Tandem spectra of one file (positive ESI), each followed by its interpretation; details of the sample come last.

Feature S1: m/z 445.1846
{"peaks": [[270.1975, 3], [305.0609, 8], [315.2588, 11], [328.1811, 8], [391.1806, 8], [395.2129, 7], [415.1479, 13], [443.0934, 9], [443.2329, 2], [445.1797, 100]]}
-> Ion formula probably C22H30NaO8+. A better scan would help confirm this. Retention 198 s.

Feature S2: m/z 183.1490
{"peaks": [[80.9462, 2], [115.9799, 3], [125.0759, 2], [155.0748, 6], [156.1389, 85, "C9H18NO+ (HCN lost)"], [157.1432, 4], [159.9712, 8], [183.1496, 100, "precursor"]]}
-> Likely formula C10H18N2O ([M+H]+, ion C10H19N2O+). A better scan would help confirm this. Retention 202 s.

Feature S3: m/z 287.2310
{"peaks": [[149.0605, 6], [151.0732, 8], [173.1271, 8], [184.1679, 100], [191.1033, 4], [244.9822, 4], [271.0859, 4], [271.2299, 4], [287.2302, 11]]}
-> Ion formula probably C15H31N2O3+. A better scan would help confirm this. Retention 203 s.

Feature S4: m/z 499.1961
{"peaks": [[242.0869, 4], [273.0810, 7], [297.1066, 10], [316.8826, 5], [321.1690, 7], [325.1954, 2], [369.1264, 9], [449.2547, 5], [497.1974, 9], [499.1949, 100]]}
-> Ion formula probably C25H32NaO9+. Another ion of the same compound would help confirm this. Retention 203 s.

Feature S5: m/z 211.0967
{"peaks": [[105.0334, 59, "C7H5O+ benzoyl"], [123.0871, 13], [143.9931, 24], [147.9908, 13], [149.0598, 100, "C9H9O2+ (piece *CCOC(=O)c1ccccc1)"], [150.0661, 16], [161.9987, 4], [170.9900, 6], [175.0933, 21]]}
-> Likely 2-(2-Hydroxyethoxy)ethyl benzoate, O=C(OCCOCCO)c1ccccc1 (C11H14O4, [M+H]+). Likely class: Benzene and substituted derivatives. A better scan would help confirm this. Retention 205 s.
Structure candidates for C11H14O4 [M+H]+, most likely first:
  2-(2-Hydroxyethoxy)ethyl benzoate, O=C(OCCOCCO)c1ccccc1 77%
  not listed 23%

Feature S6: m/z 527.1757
{"peaks": [[99.0456, 3], [127.0418, 2], [166.0234, 2], [167.0385, 2], [181.0497, 100, "C9H9O4+"], [182.0520, 17], [183.1388, 2], [185.0791, 21], [186.0851, 5], [199.0600, 16, "C9H11O5+"], [213.0518, 2], [296.9005, 2], [325.0964, 4], [326.0931, 2], [343.1031, 10, "C15H19O9+ (C9H12O4 lost)"], [343.2604, 2], [443.3015, 3]]}
-> Likely formula C24H30O13 ([M+H]+, ion C24H31O13+). A better scan would help confirm this. Retention 206 s.
Structure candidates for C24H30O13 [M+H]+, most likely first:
  COc1cc(C(=O)OCC2OC(Oc3cc(OC)c(OC)c(OC)c3)C(O)C(O)C2O)cc(OC)c1O 16%
  not listed 84%

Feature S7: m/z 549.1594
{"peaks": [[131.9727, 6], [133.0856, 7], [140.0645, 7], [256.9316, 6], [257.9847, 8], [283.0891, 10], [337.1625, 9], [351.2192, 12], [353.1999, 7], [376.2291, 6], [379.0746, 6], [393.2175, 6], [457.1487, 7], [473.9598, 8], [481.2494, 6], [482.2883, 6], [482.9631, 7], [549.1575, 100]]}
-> Ion formula probably C24H30NaO13+. A better scan would help confirm this. Retention 207 s.

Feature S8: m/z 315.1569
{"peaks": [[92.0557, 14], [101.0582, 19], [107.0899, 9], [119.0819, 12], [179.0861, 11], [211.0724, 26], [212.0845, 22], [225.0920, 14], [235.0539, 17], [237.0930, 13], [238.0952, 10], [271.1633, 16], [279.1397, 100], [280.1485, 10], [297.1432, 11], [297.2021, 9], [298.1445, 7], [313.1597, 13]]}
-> Ion formula C19H23O4+; adduct and structure open. A better scan would help confirm this. Retention 216 s.

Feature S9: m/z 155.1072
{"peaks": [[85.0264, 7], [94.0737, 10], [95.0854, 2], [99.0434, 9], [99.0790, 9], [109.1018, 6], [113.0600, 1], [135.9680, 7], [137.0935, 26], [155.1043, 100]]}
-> Mass differences fit CH2O2 to 109.1018. Low-mass fragments fit 109.1018 C8H13+, 95.0854 C7H11+. No confident formula. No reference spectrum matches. Retention 221 s.

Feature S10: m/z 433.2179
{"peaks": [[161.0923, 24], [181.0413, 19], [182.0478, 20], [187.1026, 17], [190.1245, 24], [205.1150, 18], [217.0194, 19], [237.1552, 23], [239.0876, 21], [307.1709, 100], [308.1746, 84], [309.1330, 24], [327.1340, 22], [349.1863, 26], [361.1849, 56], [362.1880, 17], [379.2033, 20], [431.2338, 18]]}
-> Ion formula probably C24H33O7+. A better scan would help confirm this. Much of the strong signal is not assigned to this ion. Retention 225 s.

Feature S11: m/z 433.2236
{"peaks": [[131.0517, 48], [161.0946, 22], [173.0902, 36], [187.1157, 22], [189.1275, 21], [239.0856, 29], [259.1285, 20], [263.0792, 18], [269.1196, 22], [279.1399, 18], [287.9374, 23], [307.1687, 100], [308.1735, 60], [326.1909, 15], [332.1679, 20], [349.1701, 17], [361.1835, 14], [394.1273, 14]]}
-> Ion formula C24H33O7+; adduct and structure open. A better scan would help confirm this. Much of the strong signal is not assigned to this ion. Retention 226 s.

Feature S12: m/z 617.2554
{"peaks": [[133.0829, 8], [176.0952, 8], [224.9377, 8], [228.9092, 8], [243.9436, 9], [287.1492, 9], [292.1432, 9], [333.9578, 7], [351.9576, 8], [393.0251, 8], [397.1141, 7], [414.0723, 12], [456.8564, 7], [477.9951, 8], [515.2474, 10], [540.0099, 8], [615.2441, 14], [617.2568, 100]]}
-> Ion formula probably C30H42NaO12+. A better scan would help confirm this. Retention 226 s.

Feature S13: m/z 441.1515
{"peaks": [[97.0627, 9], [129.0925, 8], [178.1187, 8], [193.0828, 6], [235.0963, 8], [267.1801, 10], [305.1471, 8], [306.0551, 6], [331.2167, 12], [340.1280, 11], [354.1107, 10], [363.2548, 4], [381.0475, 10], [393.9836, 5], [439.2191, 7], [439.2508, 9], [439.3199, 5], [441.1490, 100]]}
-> Ion formula probably C22H26NaO8+. A better scan would help confirm this. Retention 227 s.

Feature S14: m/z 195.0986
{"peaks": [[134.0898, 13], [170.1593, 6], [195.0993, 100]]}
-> Ion formula probably C9H16NaO3+. A better scan would help confirm this. Retention 231 s.

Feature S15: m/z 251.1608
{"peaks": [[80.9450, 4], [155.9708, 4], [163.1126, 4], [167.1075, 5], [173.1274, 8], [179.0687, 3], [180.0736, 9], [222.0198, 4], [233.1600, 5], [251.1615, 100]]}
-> Ion formula probably C13H24NaO3+. A better scan would help confirm this. Retention 239 s.

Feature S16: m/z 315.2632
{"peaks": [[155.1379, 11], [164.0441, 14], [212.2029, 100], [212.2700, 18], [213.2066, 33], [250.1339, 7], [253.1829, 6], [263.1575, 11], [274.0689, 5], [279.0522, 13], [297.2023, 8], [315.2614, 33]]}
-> Ion formula probably C17H35N2O3+. A better scan would help confirm this. Retention 248 s.

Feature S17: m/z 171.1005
{"peaks": [[81.0699, 14, "C6H9+ (C3H6O3 lost)"], [93.0677, 13], [97.9662, 6], [99.0450, 25, "C5H7O2+ (C4H8O lost)"], [101.0234, 35, "C4H5O3+ (C5H10 lost)"], [106.9668, 10], [107.0841, 17], [111.0433, 16, "C6H7O2+ (C3H8O lost)"], [115.0392, 2, "C5H7O3+ (C4H8 lost)"], [125.0926, 10], [130.0868, 3], [171.1022, 100, "precursor"]]}
-> Likely formula C9H14O3 ([M+H]+, ion C9H15O3+). Retention 249 s.

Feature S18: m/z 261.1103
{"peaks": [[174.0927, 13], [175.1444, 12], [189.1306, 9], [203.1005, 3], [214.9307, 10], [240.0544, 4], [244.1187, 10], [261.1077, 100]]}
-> Ion formula probably C13H18NaO4+. A better scan would help confirm this. Retention 249 s.

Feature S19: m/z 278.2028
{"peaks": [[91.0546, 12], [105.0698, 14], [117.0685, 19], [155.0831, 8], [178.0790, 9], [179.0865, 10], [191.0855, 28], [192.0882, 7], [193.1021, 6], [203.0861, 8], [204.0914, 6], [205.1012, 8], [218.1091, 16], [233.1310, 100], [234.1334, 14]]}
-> No confident formula. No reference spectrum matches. Retention 252 s.

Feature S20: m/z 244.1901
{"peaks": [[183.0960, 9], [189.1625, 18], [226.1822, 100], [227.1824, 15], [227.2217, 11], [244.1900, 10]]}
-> Ion formula C13H26NO3+; adduct and structure open. A better scan would help confirm this. Retention 253 s.

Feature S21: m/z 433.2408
{"peaks": [[108.0833, 15], [133.0796, 14], [140.0683, 12], [171.1019, 11, "C9H15O3+"], [189.1127, 32, "C9H17O4+"], [191.0367, 11], [209.0813, 15, "C11H13O4+"], [225.1229, 13], [227.1280, 91, "C12H19O4+"], [228.1297, 23], [245.1438, 34], [287.0931, 11], [303.1321, 11], [388.1862, 10], [397.2327, 19], [402.1325, 11], [415.2332, 100, "C21H35O8+ (H2O lost)"], [416.2333, 28]]}
-> Ion formula probably C21H37O9+. Retention 267 s.

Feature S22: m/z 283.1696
{"peaks": [[107.0498, 100, "C7H7O+ (C12H16O lost)"], [121.0654, 11, "C8H9O+ (C11H14O lost)"], [133.0628, 2], [147.0759, 9], [175.1104, 8, "C12H15O+ (C7H8O lost)"], [189.1305, 44], [190.1319, 6], [195.0650, 8], [232.9756, 6], [242.0572, 5], [263.0496, 12], [265.1598, 7, "C19H21O+ (H2O lost)"], [265.2120, 5], [283.1706, 83, "precursor"]]}
-> Ion formula C19H23O2+; adduct and structure open. A better scan would help confirm this. Retention 268 s.

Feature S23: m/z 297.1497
{"peaks": [[107.0482, 100, "C7H7O+ (C12H14O2 lost)"], [108.0475, 6], [133.0674, 18], [139.1460, 9], [157.9996, 5], [169.0868, 10, "C9H13O3+ (C10H8 lost)"], [179.0106, 8], [217.0689, 7], [239.2354, 8], [247.0109, 4], [251.2009, 7], [275.2473, 10], [279.1512, 6], [295.1945, 5], [297.1511, 8, "precursor"]]}
-> Likely formula C19H20O3 ([M+H]+, ion C19H21O3+). A better scan would help confirm this. Retention 271 s.
Structure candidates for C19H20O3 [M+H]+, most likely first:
  Platyphyllenone, O=C(C=CCCc1ccc(O)cc1)CCc1ccc(O)cc1 33%
  not listed 67%

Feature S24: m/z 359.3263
{"peaks": [[240.2328, 98, "C15H30NO+ (C5H13NO2 lost)"], [241.2361, 22], [242.2440, 3], [359.3261, 100, "precursor"]]}
-> Ion formula probably C20H43N2O3+. A better scan would help confirm this. Retention 275 s.

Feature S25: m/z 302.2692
{"peaks": [[97.0672, 7], [175.0110, 7], [183.1042, 11], [183.1720, 8], [200.2021, 12, "C12H26NO+ (C5H10O2 lost)"], [211.1429, 8], [234.2228, 13, "C16H28N+ (CH8O3 lost)"], [236.2382, 37, "C16H30N+ (CH6O3 lost)"], [249.2155, 14], [254.2484, 7, "C16H32NO+ (CH4O2 lost)"], [255.2510, 16], [264.2379, 19], [265.2347, 7], [266.2465, 100, "C17H32NO+ (2 H2O lost)"], [267.2495, 52], [284.2598, 58, "C17H34NO2+ (H2O lost)"], [285.2672, 27], [302.2712, 25, "precursor"]]}
-> Ion formula probably C17H36NO3+. A better scan would help confirm this. Retention 279 s.
Structure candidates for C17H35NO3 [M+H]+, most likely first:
  2-dodecyl-5-(hydroxymethyl)pyrrolidine-3,4-diol, CCCCCCCCCCCCC1NC(CO)C(O)C1O 12%
  2-(hydroxymethyl)-6-undecylpiperidine-3,4-diol, CCCCCCCCCCCC1CC(O)C(O)C(CO)N1 8%
  2-(1-hydroxytridecyl)pyrrolidine-3,4-diol, CCCCCCCCCCCCC(O)C1NCC(O)C1O 6%
  2-dodecylpiperidine-3,4,5-triol, CCCCCCCCCCCCC1NCC(O)C(O)C1O 4%
  not listed 70%

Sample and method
Organism or sample type: Homo sapiens
Instrument: maXis
Preparation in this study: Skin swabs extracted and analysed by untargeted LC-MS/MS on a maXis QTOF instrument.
Clinical group: healthy
Material: skin swab
Project: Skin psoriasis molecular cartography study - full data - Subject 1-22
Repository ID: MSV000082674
